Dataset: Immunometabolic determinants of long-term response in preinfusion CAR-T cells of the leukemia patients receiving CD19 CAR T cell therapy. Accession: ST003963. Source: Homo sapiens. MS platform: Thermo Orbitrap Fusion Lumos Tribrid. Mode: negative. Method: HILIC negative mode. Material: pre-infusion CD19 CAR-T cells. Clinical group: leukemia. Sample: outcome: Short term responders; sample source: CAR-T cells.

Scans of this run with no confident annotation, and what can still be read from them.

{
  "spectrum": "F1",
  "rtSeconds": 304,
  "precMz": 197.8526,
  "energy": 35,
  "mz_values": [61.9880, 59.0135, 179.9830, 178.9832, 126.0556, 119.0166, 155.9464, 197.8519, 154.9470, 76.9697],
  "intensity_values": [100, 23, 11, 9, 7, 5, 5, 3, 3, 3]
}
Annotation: Formula: undetermined. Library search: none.

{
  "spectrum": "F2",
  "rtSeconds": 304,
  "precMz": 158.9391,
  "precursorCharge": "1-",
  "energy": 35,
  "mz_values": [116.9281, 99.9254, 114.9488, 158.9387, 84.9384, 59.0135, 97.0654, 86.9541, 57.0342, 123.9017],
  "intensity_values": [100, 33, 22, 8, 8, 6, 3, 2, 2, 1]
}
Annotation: Reads as inorganic or metal-containing ion. Confidence 0.80.

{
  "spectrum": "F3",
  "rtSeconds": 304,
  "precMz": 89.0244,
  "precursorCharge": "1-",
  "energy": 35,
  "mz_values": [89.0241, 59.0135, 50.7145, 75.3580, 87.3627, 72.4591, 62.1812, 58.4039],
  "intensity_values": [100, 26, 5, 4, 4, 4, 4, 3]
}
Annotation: Composition C3H5O3-; not identified further. This scan alone may not settle the call. Confidence 0.98.
Fragment ions: 89.0241 C3H5O3- precursor; 59.0135 C2H3O2-
Chance of each structure for C3H6O3 [M-H]-: 3-hydroxypropionic acid, O=C(O)CCO (32%); Methoxyacetic acid, COCC(=O)O (10%); oxetane-2,2-diol, OC1(O)CCO1 (8%); Dihydroxyacetone, O=C(CO)CO (3%); other (47%)

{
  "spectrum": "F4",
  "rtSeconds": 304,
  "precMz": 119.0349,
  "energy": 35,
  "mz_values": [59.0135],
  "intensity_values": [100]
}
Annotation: Composition C4H7O4-; not identified further. Another ion of the same compound would help confirm this. Confidence 0.98. The spectrum may be mixed.
Fragment ions: 59.0135 C2H3O2-

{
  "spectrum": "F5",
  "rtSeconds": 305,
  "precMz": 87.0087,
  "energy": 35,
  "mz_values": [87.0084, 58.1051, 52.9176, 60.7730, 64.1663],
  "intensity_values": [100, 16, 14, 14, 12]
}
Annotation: Composition C3H3O3-; not identified further. This scan alone may not settle the call.

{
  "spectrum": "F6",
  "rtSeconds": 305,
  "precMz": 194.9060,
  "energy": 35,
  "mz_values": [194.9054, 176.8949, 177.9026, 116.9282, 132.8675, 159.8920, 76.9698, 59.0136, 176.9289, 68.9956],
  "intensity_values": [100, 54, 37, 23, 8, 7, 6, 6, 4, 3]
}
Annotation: Reads as inorganic or metal-containing ion. Confidence 0.80.

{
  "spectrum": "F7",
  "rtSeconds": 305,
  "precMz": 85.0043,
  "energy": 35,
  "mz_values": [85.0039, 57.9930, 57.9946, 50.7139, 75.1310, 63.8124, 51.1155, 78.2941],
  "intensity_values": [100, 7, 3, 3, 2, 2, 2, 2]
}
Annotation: Composition C2HN2O2-; not identified further. This scan alone may not settle the call.

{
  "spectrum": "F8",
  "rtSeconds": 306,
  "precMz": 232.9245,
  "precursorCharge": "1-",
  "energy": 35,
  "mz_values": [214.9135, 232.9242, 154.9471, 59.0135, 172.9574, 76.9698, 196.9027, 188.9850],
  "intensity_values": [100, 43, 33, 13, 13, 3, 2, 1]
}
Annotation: Reads as inorganic or metal-containing ion. Confidence 0.80.

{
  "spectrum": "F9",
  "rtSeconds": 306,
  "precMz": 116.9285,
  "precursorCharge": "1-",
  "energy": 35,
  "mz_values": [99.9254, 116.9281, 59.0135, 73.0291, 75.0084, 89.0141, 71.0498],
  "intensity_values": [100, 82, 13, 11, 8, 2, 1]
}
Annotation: Reads as inorganic or metal-containing ion. This scan alone may not settle the call. Confidence 0.78.

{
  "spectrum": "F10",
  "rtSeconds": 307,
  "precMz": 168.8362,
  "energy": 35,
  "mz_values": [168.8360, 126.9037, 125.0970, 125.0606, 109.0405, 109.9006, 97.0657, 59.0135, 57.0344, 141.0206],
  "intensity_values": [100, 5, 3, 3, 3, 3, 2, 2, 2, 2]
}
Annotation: Reads as inorganic or metal-containing ion. This scan alone may not settle the call. Confidence 0.78.

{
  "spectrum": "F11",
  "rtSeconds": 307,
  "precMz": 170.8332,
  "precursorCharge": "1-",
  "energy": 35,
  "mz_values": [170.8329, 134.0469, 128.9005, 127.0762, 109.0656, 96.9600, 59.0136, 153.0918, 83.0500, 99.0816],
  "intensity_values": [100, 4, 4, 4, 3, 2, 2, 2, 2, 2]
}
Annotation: Formula: undetermined. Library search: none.

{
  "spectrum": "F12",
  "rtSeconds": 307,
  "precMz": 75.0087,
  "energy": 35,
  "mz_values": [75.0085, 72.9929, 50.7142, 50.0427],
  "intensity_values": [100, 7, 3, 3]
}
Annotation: Composition C2H3O3-; not identified further. This scan alone may not settle the call.

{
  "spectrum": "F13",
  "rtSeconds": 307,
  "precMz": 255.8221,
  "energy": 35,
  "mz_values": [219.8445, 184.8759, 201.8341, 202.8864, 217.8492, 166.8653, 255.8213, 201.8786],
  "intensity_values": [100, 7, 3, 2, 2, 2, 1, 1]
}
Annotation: Reads as inorganic or metal-containing ion. Confidence 0.80.

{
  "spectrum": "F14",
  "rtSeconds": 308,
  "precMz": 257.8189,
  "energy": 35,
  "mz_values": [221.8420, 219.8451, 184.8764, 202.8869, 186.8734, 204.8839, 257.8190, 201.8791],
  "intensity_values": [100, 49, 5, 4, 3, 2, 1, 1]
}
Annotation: Reads as inorganic or metal-containing ion. Confidence 0.80.

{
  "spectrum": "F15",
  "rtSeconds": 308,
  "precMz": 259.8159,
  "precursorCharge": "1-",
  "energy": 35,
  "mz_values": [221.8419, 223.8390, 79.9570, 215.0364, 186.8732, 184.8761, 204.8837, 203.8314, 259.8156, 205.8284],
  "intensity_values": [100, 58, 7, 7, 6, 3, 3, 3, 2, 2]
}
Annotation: Reads as inorganic or metal-containing ion. Confidence 0.80.

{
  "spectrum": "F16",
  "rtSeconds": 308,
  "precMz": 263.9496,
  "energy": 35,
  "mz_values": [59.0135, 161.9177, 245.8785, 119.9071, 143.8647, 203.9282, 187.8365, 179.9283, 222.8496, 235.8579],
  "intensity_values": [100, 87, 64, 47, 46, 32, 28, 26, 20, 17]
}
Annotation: Reads as inorganic or metal-containing ion. Confidence 0.80.

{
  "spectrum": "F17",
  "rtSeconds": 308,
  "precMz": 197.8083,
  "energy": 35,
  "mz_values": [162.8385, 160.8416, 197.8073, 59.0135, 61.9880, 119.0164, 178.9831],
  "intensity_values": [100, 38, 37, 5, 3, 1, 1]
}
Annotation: Reads as inorganic or metal-containing ion. This scan alone may not settle the call. Confidence 0.76.

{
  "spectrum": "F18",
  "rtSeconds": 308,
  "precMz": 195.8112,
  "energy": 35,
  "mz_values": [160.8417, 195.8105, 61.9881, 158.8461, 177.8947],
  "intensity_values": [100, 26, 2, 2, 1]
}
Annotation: Reads as inorganic or metal-containing ion. This scan alone may not settle the call. Confidence 0.78.

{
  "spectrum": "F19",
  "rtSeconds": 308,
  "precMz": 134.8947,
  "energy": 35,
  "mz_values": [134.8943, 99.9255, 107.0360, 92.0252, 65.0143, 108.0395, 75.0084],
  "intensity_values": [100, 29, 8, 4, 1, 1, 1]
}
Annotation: Formula: undetermined. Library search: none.

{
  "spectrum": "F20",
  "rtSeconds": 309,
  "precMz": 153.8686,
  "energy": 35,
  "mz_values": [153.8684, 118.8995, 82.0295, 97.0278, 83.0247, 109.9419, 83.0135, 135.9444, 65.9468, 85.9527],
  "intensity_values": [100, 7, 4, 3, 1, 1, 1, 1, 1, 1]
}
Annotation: Formula: undetermined. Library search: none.

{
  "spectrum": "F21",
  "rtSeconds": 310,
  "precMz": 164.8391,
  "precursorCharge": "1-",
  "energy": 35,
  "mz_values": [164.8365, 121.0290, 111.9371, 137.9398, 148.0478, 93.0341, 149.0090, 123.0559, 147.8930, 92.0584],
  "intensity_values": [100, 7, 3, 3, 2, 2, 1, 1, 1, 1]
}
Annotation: Formula: undetermined. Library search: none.

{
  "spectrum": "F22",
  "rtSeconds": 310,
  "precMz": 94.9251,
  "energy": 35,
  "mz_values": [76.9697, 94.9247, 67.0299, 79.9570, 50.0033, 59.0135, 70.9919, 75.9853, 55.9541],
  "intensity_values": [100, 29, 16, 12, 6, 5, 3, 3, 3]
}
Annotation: Reads as inorganic or metal-containing ion. Confidence 0.80. The spectrum may be mixed.

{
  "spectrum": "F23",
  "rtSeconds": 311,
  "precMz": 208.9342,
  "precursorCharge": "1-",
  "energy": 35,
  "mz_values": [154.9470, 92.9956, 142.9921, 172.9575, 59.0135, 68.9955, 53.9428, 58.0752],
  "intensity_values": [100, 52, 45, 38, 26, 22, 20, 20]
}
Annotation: Losses from the precursor: HCl to 172.9575. Formula: undetermined. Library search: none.

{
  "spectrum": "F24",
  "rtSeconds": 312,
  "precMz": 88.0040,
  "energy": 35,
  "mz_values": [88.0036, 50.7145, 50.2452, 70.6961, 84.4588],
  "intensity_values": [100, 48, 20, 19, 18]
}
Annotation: Tentative composition C2H2NO3-. This scan alone may not settle the call. Much of the strong signal is not assigned to this ion.

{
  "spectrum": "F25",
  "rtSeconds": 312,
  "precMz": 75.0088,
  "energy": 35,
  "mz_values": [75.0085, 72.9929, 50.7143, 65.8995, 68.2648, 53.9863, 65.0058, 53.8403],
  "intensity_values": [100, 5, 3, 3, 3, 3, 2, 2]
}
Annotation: Likely formula C2H4O3 ([M-H]-, ion C2H3O3-).

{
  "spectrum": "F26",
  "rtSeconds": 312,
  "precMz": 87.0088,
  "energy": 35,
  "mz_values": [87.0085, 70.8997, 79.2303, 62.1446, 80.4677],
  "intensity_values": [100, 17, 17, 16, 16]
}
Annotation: Composition C3H3O3-; not identified further. This scan alone may not settle the call.

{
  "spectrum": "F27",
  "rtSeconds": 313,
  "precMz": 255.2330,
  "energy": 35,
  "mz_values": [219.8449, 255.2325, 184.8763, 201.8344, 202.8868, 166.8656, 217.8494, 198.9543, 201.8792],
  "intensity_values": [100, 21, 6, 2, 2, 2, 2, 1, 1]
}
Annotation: Tentative composition C16H31O2-. This scan alone may not settle the call. Much of the strong signal is not assigned to this ion. The spectrum may be mixed.

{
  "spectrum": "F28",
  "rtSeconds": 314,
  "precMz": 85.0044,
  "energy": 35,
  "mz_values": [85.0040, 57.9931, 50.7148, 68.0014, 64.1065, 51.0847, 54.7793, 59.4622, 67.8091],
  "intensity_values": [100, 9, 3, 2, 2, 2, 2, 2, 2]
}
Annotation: Likely formula C2H2N2O2 ([M-H]-, ion C2HN2O2-).

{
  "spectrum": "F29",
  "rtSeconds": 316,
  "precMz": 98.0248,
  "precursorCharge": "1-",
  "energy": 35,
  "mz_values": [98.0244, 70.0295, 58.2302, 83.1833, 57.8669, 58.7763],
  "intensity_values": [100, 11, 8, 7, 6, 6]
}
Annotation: Composition C4H4NO2-; not identified further. This scan alone may not settle the call.

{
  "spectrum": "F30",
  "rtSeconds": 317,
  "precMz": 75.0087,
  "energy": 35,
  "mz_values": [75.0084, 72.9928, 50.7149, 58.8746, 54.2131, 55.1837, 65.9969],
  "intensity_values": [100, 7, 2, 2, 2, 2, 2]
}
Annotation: Composition C2H3O3-; not identified further. This scan alone may not settle the call.

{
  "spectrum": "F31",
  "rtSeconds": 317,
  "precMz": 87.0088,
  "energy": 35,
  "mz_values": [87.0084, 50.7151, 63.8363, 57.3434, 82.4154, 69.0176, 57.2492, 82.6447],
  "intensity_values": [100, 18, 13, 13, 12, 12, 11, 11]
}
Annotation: Composition C3H3O3-; not identified further. This scan alone may not settle the call.

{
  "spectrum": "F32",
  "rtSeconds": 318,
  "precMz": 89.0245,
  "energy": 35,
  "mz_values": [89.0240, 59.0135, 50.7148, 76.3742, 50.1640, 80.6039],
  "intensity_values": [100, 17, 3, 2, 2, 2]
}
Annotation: Likely formula C3H6O3 ([M-H]-, ion C3H5O3-). This scan alone may not settle the call. Confidence 0.84.
Fragment ions: 89.0240 C3H5O3- precursor; 59.0135 C2H3O2-
Chance of each structure for C3H6O3 [M-H]-: 2-methyloxirane-2,3-diol, CC1(O)OC1O (24%); Dihydroxyacetone, O=C(CO)CO (11%); cyclopropane-1,1,2-triol, OC1CC1(O)O (9%); Methoxyacetic acid, COCC(=O)O (7%); other (49%)

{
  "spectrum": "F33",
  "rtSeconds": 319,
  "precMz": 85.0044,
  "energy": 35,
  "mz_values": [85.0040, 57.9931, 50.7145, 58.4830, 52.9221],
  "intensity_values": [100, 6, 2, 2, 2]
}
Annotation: Likely formula C2H2N2O2 ([M-H]-, ion C2HN2O2-). This scan alone may not settle the call. Confidence 0.86.
Fragment ions: 85.0040 C2HN2O2- precursor; 57.9931 CNO2-

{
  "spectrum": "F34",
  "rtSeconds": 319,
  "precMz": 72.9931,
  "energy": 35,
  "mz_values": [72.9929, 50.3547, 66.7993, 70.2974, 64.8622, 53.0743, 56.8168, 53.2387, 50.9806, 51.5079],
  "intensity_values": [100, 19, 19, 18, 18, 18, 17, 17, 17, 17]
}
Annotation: Composition C2HO3-; not identified further. This scan alone may not settle the call. Much of the strong signal is not assigned to this ion. The spectrum may be mixed.
